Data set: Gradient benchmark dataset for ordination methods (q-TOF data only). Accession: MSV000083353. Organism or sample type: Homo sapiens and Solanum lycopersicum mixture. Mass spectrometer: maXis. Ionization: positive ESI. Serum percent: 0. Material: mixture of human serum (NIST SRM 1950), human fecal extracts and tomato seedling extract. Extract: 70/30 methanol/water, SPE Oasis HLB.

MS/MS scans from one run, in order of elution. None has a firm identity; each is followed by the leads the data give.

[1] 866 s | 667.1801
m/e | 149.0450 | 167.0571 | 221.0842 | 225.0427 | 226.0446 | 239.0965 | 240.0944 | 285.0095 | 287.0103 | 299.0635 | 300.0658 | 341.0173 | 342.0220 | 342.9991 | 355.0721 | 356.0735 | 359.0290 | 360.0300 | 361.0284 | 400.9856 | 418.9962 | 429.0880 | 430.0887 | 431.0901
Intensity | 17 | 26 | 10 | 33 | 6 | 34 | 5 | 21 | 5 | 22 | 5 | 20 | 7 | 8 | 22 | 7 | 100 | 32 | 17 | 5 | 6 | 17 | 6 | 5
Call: Likely siloxane background ion.

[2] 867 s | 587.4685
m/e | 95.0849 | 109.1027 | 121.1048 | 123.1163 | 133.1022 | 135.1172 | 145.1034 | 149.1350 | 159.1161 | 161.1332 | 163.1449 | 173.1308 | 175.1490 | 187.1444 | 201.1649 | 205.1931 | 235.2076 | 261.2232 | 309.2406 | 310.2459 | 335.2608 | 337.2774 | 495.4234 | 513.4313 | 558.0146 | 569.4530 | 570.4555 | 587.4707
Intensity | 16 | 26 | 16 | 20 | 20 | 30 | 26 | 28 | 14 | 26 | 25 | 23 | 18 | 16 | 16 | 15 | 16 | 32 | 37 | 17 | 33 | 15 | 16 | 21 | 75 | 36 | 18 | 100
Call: Ion formula C37H63O5+; adduct and structure open. This scan alone may not settle the call.

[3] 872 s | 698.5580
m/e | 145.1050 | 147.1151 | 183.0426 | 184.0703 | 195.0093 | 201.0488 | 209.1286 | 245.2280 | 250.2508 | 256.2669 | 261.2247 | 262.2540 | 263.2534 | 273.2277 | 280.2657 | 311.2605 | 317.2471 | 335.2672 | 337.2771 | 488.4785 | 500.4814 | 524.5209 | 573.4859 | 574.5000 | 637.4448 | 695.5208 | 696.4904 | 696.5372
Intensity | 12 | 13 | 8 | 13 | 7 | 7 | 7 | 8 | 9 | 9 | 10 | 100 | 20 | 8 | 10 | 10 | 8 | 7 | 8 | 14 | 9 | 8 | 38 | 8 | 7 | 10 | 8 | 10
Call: Likely formula C40H75NO8 ([M+H]+, ion C40H76NO8+). Likely class: Sphingolipids.
Peak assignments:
245.2280 C18H29+
262.2540 C18H32N+
317.2471 C21H33O2+
500.4814 C34H62NO+
524.5209 C37H66N+
573.4859 C37H65O4+

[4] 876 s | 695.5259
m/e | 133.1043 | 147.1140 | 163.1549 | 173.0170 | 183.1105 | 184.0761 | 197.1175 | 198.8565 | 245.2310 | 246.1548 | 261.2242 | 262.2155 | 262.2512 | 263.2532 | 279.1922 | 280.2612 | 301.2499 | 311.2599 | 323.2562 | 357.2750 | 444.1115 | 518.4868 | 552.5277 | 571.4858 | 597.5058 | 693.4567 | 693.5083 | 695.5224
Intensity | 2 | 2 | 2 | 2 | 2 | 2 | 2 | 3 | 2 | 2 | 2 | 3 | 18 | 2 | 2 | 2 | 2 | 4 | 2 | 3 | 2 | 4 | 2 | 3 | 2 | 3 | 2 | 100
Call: Ion formula probably C42H72NaO6+. This scan alone may not settle the call.

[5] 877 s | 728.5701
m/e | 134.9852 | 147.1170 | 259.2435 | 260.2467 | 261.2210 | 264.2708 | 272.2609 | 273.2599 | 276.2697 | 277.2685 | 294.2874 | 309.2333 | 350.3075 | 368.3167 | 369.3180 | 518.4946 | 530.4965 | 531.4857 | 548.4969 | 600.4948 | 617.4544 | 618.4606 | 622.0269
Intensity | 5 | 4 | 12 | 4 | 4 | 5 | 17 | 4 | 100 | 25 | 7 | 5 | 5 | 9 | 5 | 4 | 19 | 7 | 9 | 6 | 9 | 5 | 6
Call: Likely the lipid HexCer 35:2;O3 (C41H77NO9, [M+H]+).
Peak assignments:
147.1170 C11H15+
259.2435 C19H31+
261.2210 C18H29O+
276.2697 C19H34N+
350.3075 C22H40NO2+
368.3167 C22H42NO3+
518.4946 C34H64NO2+
530.4965 C35H64NO2+

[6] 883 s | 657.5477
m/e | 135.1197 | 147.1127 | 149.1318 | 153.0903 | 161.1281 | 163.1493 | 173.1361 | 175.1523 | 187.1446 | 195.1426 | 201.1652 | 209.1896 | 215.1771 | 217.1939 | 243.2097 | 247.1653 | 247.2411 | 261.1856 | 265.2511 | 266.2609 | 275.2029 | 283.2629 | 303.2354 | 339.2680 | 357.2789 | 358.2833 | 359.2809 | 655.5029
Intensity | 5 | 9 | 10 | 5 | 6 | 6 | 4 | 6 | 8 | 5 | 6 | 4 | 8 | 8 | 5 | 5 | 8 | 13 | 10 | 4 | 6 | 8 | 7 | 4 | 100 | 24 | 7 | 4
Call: Likely formula C42H72O5 ([M+H]+, ion C42H73O5+). Likely class: Steroids and steroid derivatives. This scan alone may not settle the call.
Candidates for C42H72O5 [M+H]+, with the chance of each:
CCCCCCCCC=CCCCCCCCC(=O)OC1CCC2(C)C(CCC3C2CC(O)C2(C)C(C(C)CCC(=O)O)CCC32)C1 12%
CCCCCCCCC=CCCCCCCCC(=O)OC1CCC2(C)C(C1)CC(O)C1C2CCC2(C)C(C(C)CCC(=O)O)CCC12 (in silico) 9%
CCCCCCCCC=CCCCCCCCC(=O)OC1CC2CC(O)CCC2(C)C2CCC3(C)C(C(C)CCC(=O)O)CCC3C12 4%
not listed 75%
Peak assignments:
149.1318 C11H17+
153.0903 C9H13O2+
163.1493 C12H19+
201.1652 C15H21+
209.1896 C14H25O+
243.2097 C18H27+
247.2411 C18H31+
261.1856 C17H25O2+
283.2629 C18H35O2+
339.2680 C24H35O+
357.2789 C24H37O2+

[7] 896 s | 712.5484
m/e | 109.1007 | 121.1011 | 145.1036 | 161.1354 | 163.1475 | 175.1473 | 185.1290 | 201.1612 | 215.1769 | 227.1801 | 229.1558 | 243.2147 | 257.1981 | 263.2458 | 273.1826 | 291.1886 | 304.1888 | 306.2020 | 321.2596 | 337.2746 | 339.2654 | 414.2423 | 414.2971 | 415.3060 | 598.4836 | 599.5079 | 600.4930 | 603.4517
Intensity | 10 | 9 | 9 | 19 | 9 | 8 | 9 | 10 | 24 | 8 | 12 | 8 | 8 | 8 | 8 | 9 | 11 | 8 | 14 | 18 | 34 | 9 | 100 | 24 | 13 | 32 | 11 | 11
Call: Low-mass fragments fit 163.1475 C12H19+, 121.1011 C9H13+, 109.1007 C8H13+. No formula scored well. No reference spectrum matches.

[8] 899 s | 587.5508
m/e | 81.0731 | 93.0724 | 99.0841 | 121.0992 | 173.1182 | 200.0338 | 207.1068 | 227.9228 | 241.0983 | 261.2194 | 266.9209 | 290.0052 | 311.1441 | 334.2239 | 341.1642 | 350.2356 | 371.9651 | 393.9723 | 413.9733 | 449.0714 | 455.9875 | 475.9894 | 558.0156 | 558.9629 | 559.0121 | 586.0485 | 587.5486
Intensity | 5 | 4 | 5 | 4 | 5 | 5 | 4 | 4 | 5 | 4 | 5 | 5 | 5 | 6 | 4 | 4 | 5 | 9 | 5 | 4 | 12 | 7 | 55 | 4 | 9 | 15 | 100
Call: Ion formula C36H72N2NaO2+; adduct and structure open. This ion alone may not settle the call.

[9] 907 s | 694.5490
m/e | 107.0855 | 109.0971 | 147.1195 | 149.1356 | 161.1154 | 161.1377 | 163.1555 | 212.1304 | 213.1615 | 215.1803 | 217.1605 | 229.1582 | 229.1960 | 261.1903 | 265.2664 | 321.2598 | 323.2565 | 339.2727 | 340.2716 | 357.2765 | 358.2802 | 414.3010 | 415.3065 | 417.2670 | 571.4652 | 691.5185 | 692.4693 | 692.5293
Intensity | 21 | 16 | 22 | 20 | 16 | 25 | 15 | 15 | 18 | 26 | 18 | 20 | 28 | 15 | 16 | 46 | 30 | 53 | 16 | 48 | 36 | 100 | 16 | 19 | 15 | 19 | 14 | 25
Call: Low-mass fragments fit 163.1555 C6H19N4O+, 107.0855 C8H11+. No formula scored well. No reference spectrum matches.

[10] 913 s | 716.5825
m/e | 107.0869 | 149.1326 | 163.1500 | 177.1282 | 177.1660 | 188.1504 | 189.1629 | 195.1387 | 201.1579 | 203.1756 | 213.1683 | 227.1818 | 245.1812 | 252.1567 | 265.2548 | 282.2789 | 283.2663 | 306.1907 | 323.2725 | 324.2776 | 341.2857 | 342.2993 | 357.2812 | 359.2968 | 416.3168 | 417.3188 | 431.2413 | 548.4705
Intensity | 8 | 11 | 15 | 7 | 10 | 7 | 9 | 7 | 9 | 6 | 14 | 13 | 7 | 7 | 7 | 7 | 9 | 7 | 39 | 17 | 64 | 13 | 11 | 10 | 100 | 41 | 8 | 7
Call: Likely formula C44H77NO6 ([M+H]+, ion C44H78NO6+). This scan alone may not settle the call.
Candidates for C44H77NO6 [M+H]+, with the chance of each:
CCCCCCC(O)CCCCCCCCCCC(=O)OC1CCC2(C)C(CCC3C2CCC2(C)C(C(C)CCC(=O)NCC(=O)O)CCC32)C1 (in silico) 11%
not listed 89%
Peak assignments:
149.1326 C11H17+
177.1282 C12H17O+
195.1387 C12H19O2+
282.2789 C18H36NO+
306.1907 C14H28NO6+
323.2725 C24H35+
341.2857 C24H37O+
342.2993 C20H40NO3+
357.2812 C24H37O2+
359.2968 C24H39O2+
416.3168 C26H42NO3+
548.4705 C34H62NO4+

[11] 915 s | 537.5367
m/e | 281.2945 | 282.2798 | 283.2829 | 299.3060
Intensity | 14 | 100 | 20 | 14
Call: [M+H]+ of C34H68N2O2; a weak lead is N-[2-(hexadecanoylamino)ethyl]hexadecanamide, CCCCCCCCCCCCCCCC(=O)NCCNC(=O)CCCCCCCCCCCCCCC or something close to it. Likely class: Fatty Acyls.
Candidates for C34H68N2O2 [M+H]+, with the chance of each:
N-[2-(hexadecanoylamino)ethyl]hexadecanamide, CCCCCCCCCCCCCCCC(=O)NCCNC(=O)CCCCCCCCCCCCCCC 50%
not listed 50%
Peak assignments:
281.2945 C18H37N2+
282.2798 C18H36NO+
299.3060 C18H39N2O+

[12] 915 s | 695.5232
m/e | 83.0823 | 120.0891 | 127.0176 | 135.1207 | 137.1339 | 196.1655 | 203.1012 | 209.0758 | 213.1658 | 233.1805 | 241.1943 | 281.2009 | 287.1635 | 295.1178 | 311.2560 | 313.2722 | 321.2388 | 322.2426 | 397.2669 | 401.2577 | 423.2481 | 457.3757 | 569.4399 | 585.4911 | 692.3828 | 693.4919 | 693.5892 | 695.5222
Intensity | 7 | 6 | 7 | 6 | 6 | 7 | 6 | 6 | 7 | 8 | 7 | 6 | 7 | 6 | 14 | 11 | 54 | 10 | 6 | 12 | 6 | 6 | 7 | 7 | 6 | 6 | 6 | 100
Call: Ion formula probably C42H72NaO6+. This ion alone may not settle the call.

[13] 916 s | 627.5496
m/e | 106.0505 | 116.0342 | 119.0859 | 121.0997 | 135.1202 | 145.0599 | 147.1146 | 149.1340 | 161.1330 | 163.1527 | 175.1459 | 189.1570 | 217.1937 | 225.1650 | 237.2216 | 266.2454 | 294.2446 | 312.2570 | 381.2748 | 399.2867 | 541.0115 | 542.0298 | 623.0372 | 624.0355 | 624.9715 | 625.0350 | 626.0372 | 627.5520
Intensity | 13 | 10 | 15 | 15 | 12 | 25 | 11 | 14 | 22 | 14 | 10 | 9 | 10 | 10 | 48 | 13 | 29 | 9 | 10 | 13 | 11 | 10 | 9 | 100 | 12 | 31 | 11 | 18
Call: Low-mass fragments fit 161.1330 C12H17+, 119.0859 C9H11+, 116.0342 C4H6NO3+, 106.0505 C3H8NO3+. No formula scored well. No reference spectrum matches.

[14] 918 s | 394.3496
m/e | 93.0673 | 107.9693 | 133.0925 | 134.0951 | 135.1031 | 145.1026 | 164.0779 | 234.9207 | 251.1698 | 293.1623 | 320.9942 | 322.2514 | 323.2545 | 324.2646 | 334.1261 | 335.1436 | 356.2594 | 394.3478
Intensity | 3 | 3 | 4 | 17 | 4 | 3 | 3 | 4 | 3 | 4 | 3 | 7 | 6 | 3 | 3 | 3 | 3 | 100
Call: Ion formula probably C28H44N+.

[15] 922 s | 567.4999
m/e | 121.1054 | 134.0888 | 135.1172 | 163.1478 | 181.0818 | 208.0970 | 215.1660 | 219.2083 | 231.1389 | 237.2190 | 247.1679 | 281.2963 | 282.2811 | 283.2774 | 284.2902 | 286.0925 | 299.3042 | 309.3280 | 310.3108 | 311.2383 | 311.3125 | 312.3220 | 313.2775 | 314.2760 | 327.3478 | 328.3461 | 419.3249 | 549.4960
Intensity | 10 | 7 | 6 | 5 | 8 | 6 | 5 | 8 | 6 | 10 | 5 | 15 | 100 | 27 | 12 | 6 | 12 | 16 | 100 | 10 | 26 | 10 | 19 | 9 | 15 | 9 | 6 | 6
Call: Ion formula C35H67O5+; adduct and structure open. This scan alone may not settle the call. Much of the strong signal is not assigned to this ion.

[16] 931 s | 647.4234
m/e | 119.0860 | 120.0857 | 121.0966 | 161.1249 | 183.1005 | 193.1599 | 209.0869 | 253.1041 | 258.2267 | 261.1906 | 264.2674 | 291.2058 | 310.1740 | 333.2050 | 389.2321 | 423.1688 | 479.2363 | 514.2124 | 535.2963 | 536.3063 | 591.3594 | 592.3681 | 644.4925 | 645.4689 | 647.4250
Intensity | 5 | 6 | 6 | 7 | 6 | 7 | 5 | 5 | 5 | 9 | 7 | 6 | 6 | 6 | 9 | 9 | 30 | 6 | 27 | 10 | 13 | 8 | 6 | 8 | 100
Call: Mass differences fit C4H8 to 591.3594. Low-mass fragments fit 121.0966 C4H13N2O2+, 119.0860 C9H11+. No formula scored well. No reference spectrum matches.

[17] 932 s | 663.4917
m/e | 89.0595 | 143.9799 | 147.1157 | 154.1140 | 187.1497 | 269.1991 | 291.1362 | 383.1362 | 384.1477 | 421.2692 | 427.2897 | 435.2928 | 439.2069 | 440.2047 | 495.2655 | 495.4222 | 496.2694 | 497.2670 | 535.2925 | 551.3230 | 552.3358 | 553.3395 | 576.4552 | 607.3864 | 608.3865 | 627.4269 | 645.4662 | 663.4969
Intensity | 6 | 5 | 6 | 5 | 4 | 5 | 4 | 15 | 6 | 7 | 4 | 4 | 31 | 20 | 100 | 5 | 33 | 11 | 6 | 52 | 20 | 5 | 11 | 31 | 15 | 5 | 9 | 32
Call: Ion formula probably C36H68N2NaO7+. This scan alone may not settle the call. Much of the strong signal is not assigned to this ion.

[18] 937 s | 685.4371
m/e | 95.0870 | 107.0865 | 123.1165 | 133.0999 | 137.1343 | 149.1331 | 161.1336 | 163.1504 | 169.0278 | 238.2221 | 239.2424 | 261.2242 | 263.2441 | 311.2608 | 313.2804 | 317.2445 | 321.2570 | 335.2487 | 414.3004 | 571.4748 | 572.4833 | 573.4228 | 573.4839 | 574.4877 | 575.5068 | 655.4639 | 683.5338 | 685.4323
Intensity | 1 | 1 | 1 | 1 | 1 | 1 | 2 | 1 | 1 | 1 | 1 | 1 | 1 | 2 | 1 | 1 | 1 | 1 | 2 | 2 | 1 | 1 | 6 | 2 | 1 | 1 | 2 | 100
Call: Ion formula C42H63NaO4P+; adduct and structure open. This ion alone may not settle the call.

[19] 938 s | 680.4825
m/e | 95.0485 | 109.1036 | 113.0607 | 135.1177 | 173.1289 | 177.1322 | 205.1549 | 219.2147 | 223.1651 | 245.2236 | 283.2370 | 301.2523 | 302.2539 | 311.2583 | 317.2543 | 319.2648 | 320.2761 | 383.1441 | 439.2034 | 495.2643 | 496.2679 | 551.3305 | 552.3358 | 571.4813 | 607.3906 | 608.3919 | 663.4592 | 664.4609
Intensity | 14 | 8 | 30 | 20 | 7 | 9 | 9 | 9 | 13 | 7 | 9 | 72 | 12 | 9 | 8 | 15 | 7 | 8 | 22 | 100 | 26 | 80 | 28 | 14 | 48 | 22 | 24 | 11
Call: [M+NH4]+ of C42H63O4P; a weak lead is Tris(2,4-di-tert-butylphenyl)phosphate, CC(C)(C)c1ccc(OP(=O)(Oc2ccc(C(C)(C)C)cc2C(C)(C)C)Oc2ccc(C(C)(C)C)cc2C(C)(C)C)c(C(C)(C)C)c1 or something close to it. Likely class: Organic phosphoric acids and derivatives.
Candidates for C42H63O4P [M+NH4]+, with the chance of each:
Tris(2,4-di-tert-butylphenyl)phosphate, CC(C)(C)c1ccc(OP(=O)(Oc2ccc(C(C)(C)C)cc2C(C)(C)C)Oc2ccc(C(C)(C)C)cc2C(C)(C)C)c(C(C)(C)C)c1 45%
not listed 55%
Peak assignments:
95.0485 C6H7O+
135.1177 C10H15+
301.2523 C21H33O+
439.2034 C26H32O4P+
495.2643 C30H40O4P+
551.3305 C34H48O4P+
607.3906 C38H56O4P+ (loss of C4H11N)
